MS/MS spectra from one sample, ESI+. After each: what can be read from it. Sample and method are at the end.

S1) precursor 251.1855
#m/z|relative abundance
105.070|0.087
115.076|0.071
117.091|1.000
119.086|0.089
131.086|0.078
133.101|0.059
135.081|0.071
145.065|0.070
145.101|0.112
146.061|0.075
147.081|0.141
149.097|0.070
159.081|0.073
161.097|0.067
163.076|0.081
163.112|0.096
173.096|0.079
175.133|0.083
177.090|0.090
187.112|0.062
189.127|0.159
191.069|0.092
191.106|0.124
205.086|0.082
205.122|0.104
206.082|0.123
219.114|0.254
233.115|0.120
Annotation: Low-mass fragments fit 117.091 C6H13O2+. No formula scored well. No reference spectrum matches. RT = 278 s

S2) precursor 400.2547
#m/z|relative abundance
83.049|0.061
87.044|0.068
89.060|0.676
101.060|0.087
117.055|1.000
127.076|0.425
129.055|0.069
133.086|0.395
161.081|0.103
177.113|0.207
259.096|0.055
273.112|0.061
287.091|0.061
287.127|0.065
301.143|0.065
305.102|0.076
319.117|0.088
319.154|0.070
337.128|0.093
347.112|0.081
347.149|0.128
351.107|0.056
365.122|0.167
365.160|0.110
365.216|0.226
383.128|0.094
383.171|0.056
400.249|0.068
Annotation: Low-mass fragments fit 161.081 C7H13O4+, 133.086 C6H13O3+, 129.055 C6H9O3+, 127.076 C7H11O2+, 117.055 C5H9O3+, 101.060 C5H9O2+, 89.060 C4H9O2+, 87.044 C4H7O2+, 83.049 C5H7O+. Often a marker: 133.086 (polyethylene glycol unit), 89.060 (polyethylene glycol unit); isomers are possible. No formula scored well. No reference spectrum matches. RT = 279 s

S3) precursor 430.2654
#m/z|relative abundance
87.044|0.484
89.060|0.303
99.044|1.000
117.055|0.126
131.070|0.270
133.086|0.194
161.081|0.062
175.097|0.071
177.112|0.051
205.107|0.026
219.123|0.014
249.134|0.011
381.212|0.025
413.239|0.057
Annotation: Low-mass fragments fit 161.081 C7H13O4+, 133.086 C6H13O3+, 131.070 C6H11O3+, 117.055 C5H9O3+, 99.044 C5H7O2+, 89.060 C4H9O2+, 87.044 C4H7O2+. Often a marker: 133.086 (polyethylene glycol unit), 89.060 (polyethylene glycol unit); isomers are possible. No formula scored well. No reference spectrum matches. RT = 280 s

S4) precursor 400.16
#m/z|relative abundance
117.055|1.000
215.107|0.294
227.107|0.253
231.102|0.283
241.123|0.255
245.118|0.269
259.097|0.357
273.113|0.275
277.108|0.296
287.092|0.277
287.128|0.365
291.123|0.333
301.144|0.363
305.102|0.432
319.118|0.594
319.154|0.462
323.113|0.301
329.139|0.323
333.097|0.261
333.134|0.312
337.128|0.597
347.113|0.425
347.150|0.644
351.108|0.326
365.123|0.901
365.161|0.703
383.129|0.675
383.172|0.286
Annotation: Low-mass fragments fit 117.055 C5H9O3+. No formula scored well. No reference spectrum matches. RT = 281 s

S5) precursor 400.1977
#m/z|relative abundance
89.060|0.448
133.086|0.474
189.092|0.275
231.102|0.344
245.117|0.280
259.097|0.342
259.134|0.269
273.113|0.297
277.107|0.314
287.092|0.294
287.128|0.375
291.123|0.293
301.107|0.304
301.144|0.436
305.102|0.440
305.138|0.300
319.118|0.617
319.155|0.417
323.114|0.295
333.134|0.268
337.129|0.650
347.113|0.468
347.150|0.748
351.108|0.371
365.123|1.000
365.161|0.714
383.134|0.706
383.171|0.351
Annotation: Low-mass fragments fit 133.086 C6H13O3+, 89.060 C4H9O2+. Often a marker: 133.086 (polyethylene glycol unit), 89.060 (polyethylene glycol unit); isomers are possible. No formula scored well. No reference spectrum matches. RT = 282 s

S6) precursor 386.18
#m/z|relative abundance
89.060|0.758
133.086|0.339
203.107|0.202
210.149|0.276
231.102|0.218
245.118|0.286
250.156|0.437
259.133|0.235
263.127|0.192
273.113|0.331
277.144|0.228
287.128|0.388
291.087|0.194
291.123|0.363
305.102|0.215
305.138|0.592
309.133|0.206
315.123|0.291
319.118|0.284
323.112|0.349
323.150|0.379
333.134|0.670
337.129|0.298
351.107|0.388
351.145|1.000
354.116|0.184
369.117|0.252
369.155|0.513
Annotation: Low-mass fragments fit 133.086 C6H13O3+, 89.060 C4H9O2+. Often a marker: 133.086 (polyethylene glycol unit), 89.060 (polyethylene glycol unit); isomers are possible. No formula scored well. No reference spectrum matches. RT = 284 s

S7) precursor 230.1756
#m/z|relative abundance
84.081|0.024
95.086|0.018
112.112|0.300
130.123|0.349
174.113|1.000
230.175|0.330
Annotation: Low-mass fragments fit 174.113 C8H16NO3+, 130.123 C7H16NO+, 112.112 C7H14N+. No formula scored well. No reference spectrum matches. RT = 284 s

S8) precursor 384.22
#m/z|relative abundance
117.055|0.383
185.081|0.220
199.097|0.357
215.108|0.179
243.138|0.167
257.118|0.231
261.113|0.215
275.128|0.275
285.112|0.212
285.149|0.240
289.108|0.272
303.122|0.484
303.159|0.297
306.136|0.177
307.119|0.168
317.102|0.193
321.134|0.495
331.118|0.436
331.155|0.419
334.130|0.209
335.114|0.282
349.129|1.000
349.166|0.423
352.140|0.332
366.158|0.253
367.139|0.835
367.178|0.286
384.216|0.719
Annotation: Reads as calcium adduct ion (CaC16H39NO4Cl+). RT = 287 s

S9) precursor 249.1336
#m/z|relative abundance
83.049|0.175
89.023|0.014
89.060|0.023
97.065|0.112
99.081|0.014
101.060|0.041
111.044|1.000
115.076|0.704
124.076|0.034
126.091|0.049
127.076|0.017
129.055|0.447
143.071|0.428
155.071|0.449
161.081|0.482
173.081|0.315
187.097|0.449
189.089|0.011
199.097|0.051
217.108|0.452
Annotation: Low-mass fragments fit 161.081 C7H13O4+, 143.071 C7H11O3+, 129.055 C6H9O3+, 115.076 C6H11O2+, 97.065 C6H9O+, 83.049 C5H7O+. No formula scored well. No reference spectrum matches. RT = 287 s

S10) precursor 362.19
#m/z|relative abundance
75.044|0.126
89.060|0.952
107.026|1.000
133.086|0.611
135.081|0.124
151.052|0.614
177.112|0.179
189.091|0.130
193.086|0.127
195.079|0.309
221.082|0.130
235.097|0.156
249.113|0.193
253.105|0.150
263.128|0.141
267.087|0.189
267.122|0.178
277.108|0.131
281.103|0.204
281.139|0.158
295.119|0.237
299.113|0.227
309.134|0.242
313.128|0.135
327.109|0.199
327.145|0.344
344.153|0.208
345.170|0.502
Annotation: Low-mass fragments fit 135.081 C9H11O+, 133.086 C6H13O3+, 89.060 C4H9O2+, 75.044 C3H7O2+. Often a marker: 133.086 (polyethylene glycol unit), 89.060 (polyethylene glycol unit); isomers are possible. No formula scored well. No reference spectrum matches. RT = 288 s

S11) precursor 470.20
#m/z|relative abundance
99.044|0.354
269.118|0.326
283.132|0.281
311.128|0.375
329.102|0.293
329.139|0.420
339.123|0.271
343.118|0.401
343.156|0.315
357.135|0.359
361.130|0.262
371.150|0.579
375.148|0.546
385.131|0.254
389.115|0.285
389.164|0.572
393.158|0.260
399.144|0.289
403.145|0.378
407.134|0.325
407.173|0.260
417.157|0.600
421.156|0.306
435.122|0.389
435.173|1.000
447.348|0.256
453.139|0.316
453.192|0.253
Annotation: Low-mass fragments fit 99.044 C5H7O2+. No formula scored well. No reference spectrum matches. RT = 289 s

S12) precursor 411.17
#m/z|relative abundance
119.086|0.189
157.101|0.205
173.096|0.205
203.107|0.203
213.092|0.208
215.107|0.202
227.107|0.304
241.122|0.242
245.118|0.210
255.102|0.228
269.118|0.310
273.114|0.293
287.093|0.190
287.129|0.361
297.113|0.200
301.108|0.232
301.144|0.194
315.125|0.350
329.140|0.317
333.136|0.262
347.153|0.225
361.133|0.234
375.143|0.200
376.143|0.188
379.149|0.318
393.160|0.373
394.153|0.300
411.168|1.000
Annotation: Reads as metal adduct ion. RT = 290 s

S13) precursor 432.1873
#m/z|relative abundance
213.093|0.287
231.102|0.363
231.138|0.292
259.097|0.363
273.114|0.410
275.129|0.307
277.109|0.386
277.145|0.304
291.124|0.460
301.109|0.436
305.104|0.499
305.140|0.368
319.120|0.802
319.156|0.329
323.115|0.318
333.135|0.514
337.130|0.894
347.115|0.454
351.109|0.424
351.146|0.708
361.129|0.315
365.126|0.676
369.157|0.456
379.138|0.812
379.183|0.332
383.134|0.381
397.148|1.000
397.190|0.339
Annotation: No formula scored well. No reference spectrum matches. RT = 290 s

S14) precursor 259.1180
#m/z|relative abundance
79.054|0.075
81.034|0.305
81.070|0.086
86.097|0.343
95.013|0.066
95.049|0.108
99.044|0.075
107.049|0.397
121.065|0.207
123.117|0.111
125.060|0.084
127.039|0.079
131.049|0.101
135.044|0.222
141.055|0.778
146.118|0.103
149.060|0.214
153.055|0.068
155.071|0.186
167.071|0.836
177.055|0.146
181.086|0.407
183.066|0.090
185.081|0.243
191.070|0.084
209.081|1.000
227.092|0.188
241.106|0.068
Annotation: Low-mass fragments fit 155.071 C8H11O3+, 153.055 C8H9O3+, 141.055 C7H9O3+, 127.039 C6H7O3+, 125.060 C7H9O2+, 123.117 C9H15+, 121.065 C8H9O+, 107.049 C7H7O+, 99.044 C5H7O2+, 95.049 C6H7O+, 95.013 C5H3O2+, 86.097 C5H12N+, 81.070 C6H9+, 81.034 C5H5O+, 79.054 C6H7+. Often a marker: 86.097 (leucine or isoleucine immonium); isomers are possible. No formula scored well. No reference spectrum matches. RT = 290 s

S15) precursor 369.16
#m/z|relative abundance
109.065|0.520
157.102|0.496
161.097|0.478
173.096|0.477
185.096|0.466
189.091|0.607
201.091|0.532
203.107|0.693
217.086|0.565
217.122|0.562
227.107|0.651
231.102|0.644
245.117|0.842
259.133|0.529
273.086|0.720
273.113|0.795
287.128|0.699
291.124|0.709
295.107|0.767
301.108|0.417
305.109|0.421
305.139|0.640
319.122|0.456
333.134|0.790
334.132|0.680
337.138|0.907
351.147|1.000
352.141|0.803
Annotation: Reads as calcium adduct ion (CaC18H28NO3Na+). RT = 291 s

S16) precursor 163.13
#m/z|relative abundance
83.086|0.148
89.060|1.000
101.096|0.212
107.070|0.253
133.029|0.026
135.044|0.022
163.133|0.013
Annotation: Low-mass fragments fit 89.060 C4H9O2+. Often a marker: 89.060 (polyethylene glycol unit); isomers are possible. No formula scored well. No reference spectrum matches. RT = 291 s

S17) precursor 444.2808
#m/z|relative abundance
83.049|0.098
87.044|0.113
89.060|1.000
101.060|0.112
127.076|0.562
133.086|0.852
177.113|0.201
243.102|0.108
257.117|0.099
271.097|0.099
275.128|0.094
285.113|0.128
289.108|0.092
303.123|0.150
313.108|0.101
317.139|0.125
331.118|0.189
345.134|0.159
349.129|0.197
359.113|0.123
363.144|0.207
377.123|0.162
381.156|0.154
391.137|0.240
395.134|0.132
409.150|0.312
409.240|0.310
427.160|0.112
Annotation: Low-mass fragments fit 133.086 C6H13O3+, 127.076 C7H11O2+, 101.060 C5H9O2+, 89.060 C4H9O2+, 87.044 C4H7O2+, 83.049 C5H7O+. Often a marker: 133.086 (polyethylene glycol unit), 89.060 (polyethylene glycol unit); isomers are possible. No formula scored well. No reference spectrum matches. RT = 291 s

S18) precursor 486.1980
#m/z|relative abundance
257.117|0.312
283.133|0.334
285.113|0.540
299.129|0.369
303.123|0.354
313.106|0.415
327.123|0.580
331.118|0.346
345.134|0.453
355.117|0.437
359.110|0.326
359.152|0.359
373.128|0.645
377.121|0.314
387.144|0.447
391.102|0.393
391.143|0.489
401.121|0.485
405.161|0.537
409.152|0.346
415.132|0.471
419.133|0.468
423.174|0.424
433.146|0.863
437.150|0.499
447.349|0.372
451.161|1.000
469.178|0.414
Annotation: No formula scored well. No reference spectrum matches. RT = 291 s

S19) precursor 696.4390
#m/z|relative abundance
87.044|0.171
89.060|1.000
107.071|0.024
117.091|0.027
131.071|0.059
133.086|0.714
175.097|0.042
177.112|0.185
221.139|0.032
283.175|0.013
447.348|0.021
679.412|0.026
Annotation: Low-mass fragments fit 133.086 C6H13O3+, 131.071 C6H11O3+, 89.060 C4H9O2+, 87.044 C4H7O2+. Often a marker: 133.086 (polyethylene glycol unit), 89.060 (polyethylene glycol unit); isomers are possible. No formula scored well. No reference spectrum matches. RT = 292 s

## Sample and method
Source given for the study: environmental samples
Mass spectrometer: Q Exactive
Preparation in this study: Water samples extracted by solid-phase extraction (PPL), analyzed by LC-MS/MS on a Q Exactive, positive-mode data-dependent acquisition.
Extract: solid-phase extraction (PPL)
Setting: coral reef, Moorea
Material: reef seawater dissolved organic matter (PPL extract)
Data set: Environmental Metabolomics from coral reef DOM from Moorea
